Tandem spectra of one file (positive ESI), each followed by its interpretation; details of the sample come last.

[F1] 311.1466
Major [above 50% of base peak]: [311.1463 [C14H24NaO6+ (precursor)]]
Moderate [15-50%]: [123.0417 [C5H8NaO2+] / 179.0680 [C8H12NaO3+] / 181.0836 [C8H14NaO3+] / 193.0836 [C9H14NaO3+] / 237.1099 [C11H18NaO4+ loss of C3H6O2]]
Minor [below 15%]: [80.0234 / 81.0700 / 93.0700 / 95.0466 [C4H8NaO+] / 95.0858 [C7H11+] / 97.0647 [C6H9O+] / 99.0438 / 109.1013 [C8H13+] / 121.0626 [C6H10NaO+] / 121.1014 / 123.0806 [C8H11O+] / 123.1170 [C9H15+] / 125.0211 [C4H6NaO3+] / 137.0574 [C6H10NaO2+] / 138.0652 / 139.0734 / 153.0527 / 163.0730 [C8H12NaO2+] / 165.0526 / 175.0346 / 195.0626 / 195.0993 [C9H16NaO3+] / 207.0996 [C10H16NaO3+] / 209.0790 / 221.1157 [C11H18NaO3+ loss of C3H6O3] / 223.0939 [C10H16NaO4+ loss of C4H8O2] / 251.1252 [C12H20NaO4+ loss of C2H4O2] / 253.1050 [C11H18NaO5+ loss of C3H6O] / 253.1421 [C12H22NaO4+ loss of C2H2O2] / 270.2779]
Ion C14H24NaO6+, likely [M+Na]+ of C14H24O6; structure open. Eluted at 685 s.

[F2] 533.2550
Major [above 50% of base peak]: [515.2443 [C33H31N4O2+ loss of H2O] / 533.2548 [C33H33N4O3+ (precursor)]]
Minor [below 15%]: [123.0417 / 442.2159 / 456.2302 / 459.2614 / 461.2325 / 471.1817 / 471.2545 [C32H31N4+ loss of CH2O3] / 472.2243 / 473.2336 / 485.1967 / 486.2041 / 487.2516 / 489.2730 / 499.2127 / 500.2208 [C32H28N4O2+•] / 501.2305 / 505.2616 [C32H33N4O2+ loss of CO] / 518.2305]
Ion C33H33N4O3+, likely [M+H]+ of C33H32N4O3; structure open. Class: Tetrapyrroles and derivatives. Eluted at 683 s.

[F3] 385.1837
Major [above 50% of base peak]: [123.0417 [C5H8NaO2+] / 144.0809]
Moderate [15-50%]: [137.0574 [C6H10NaO2+] / 197.0785 [C8H14NaO4+] / 237.1099 [C11H18NaO4+] / 311.1469 [C14H24NaO6+ loss of C3H6O2] / 385.1831 [C17H30NaO8+ (precursor)]]
Minor [below 15%]: [97.0650 / 121.0628 [C6H10NaO+] / 123.0807 / 125.0208 [C4H6NaO3+] / 139.0738 / 153.0522 / 161.1073 / 165.0524 / 177.0889 [C9H14NaO2+] / 179.0680 [C8H12NaO3+] / 179.1043 [C9H16NaO2+] / 181.0837 [C8H14NaO3+] / 183.0632 [C7H12NaO4+] / 193.0837 [C9H14NaO3+] / 195.0990 [C9H16NaO3+] / 197.1150 / 209.0789 / 211.0942 [C9H16NaO4+] / 213.1107 / 223.0949 [C10H16NaO4+] / 225.0734 / 235.1300 / 251.1249 [C12H20NaO4+] / 255.1210 [C11H20NaO5+] / 279.1204 / 293.1357 / 295.1515 / 324.3260 / 368.2946]
Ion C17H30NaO8+, likely [M+Na]+ of C17H30O8; structure open. Eluted at 678 s.

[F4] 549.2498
Major [above 50% of base peak]: [549.2495 [C33H33N4O4+ (precursor)]]
Moderate [15-50%]: [477.2653 [C31H33N4O+ loss of C2O3] / 503.2443 [C32H31N4O2+ loss of CH2O2] / 505.2602 [C32H33N4O2+ loss of CO2]]
Minor [below 15%]: [123.0417 / 137.0574 / 151.0733 / 165.0526 / 179.0679 / 181.0837 / 193.0840 / 195.0997 / 197.0785 / 209.0798 / 211.0945 / 235.1312 / 237.1106 / 253.1052 / 267.1207 / 271.1152 / 285.1318 / 345.1522 / 359.1687 / 421.2374 / 433.2015 / 447.2207 / 448.2261 [C29H28N4O+•] / 449.2330 / 462.2427 [C32H32NO2+ loss of CHN3O2] / 475.2063 / 488.2227 / 490.2385 / 493.2206 / 504.2520 / 521.2545 [C32H33N4O3+ loss of CO] / 531.2385 [C33H31N4O3+ loss of H2O]]
Ion C33H33N4O4+, likely [M+H]+ of C33H32N4O4; structure open. Class: Tetrapyrroles and derivatives. Eluted at 685 s.
Ranked candidates for C33H32N4O4 [M+H]+: C=Cc1c(C)c2cc3nc4c5c6nc(cc7[nH]c(cc1[nH]2)c(C)c7CC)C(C)=C6C(=O)OC5(O)C(=O)CCC4C3C (35%); C=CC1=C(C)c2cc3[nH]c(c4c5[nH]c(cc6nc(cc1n2)C(C)=C6CC)c(C)c5C(=O)OC4=O)C(CCC=O)C3C (in silico) (4%); not listed (61%)

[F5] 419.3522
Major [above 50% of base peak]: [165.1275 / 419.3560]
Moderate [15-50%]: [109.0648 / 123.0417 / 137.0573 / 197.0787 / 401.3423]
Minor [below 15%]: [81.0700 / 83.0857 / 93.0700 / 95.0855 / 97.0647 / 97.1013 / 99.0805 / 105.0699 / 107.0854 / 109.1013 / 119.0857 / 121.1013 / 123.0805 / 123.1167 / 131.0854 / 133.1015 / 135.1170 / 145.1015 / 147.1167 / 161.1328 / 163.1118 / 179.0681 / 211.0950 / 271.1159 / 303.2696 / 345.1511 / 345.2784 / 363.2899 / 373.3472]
Losses from the precursor: H2O to 401.3423, CH2O2 to 373.3472. Small ions: 165.1275 C11H17O+, 163.1118 C11H15O+, 161.1328 C12H17+, 147.1167 C11H15+, 145.1015 C11H13+, 135.1170 C10H15+, 133.1015 C10H13+, 131.0854 C10H11+, 123.1167 C9H15+, 123.0805 C8H11O+, 121.1013 C9H13+, 119.0857 C9H11+, 109.1013 C8H13+, 109.0648 C7H9O+, 107.0854 C8H11+, 105.0699 C8H9+, 99.0805 C6H11O+, 97.1013 C7H13+, 97.0647 C6H9O+, 95.0855 C7H11+, 93.0700 C7H9+, 83.0857 C6H11+, 81.0700 C6H9+. Formula: undetermined. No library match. Eluted at 684 s.

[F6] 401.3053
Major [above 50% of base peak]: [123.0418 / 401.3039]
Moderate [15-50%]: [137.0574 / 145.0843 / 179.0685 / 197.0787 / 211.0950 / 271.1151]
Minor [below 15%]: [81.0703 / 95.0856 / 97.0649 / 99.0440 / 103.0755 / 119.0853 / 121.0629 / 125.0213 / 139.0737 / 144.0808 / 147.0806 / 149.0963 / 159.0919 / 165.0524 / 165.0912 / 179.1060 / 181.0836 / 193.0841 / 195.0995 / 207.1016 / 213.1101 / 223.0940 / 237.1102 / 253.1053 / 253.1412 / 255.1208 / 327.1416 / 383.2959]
Ion formula probably C26H41O3+. The call may need more than this one scan. Much of the strong signal is not assigned to this ion. Eluted at 677 s.

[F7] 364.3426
Major [above 50% of base peak]: [75.0443 [C3H7O2+] / 89.0599 / 97.0649 [C6H9O+] / 99.0441 [C5H7O2+] / 151.0967 [C6H15O4+]]
Moderate [15-50%]: [85.0286 [C4H5O2+] / 85.1012 [C6H13+] / 95.0856 [C7H11+] / 97.1012 [C7H13+] / 101.0600 [C5H9O2+] / 111.0807 [C7H11O+] / 113.0599 [C6H9O2+] / 115.0756 [C6H11O2+] / 123.0805 [C8H11O+] / 145.0498 / 323.1467]
Minor [below 15%]: [81.0701 [C6H9+] / 83.0859 [C6H11+] / 85.0650 [C5H9O+] / 90.9769 / 99.0805 [C6H11O+] / 103.0391 [C4H7O3+] / 103.0755 [C5H11O2+] / 107.0856 [C8H11+] / 109.0649 [C7H9O+] / 109.1013 [C8H13+] / 111.0437 / 111.1171 [C8H15+] / 121.1010 [C9H13+] / 133.0859 / 137.0965 [C9H13O+] / 157.0861 / 169.0858 / 191.0673 / 296.1183 / 315.2883]
Tentatively 2-[2-(2-tetradecoxyethoxy)ethoxy]ethanol, CCCCCCCCCCCCCCOCCOCCOCCO or a related isomer (C20H42O4, [M+NH4]+). This scan alone may not settle the call. Eluted at 677 s.
Ranked candidates for C20H42O4 [M+NH4]+: 2-[2-(2-tetradecoxyethoxy)ethoxy]ethanol, CCCCCCCCCCCCCCOCCOCCOCCO (30%); not listed (70%)

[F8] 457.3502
Major [above 50% of base peak]: [457.3500 [C24H50NaO6+ (precursor)]]
Moderate [15-50%]: [123.0417 / 137.0573]
Minor [below 15%]: [95.0857 [C7H11+] / 97.0649 [C6H9O+] / 109.1013 [C8H13+] / 121.0624 / 121.1006 [C9H13+] / 135.1166 [C10H15+] / 137.0459 / 139.0727 [C6H12NaO2+] / 151.0736 / 165.0522 / 177.0890 / 179.0685 / 181.0837 / 193.0845 / 195.0997 / 197.0786 / 200.9741 / 209.0786 / 211.0945 / 223.0938 / 235.1298 / 237.1099 / 251.1249 / 253.1049 / 253.1400 / 255.1213 / 267.1201 / 269.1356 / 295.1524 / 309.1327 / 311.1474 / 327.1417 / 369.1910]
Ion C24H50NaO6+, likely [M+Na]+ of C24H50O6; structure open. Class: Organooxygen compounds. Another ion of the same compound would help confirm this. Eluted at 682 s.

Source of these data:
Source given for the study: Coral
MS platform: Q Exactive
Data set: Coral Organelles
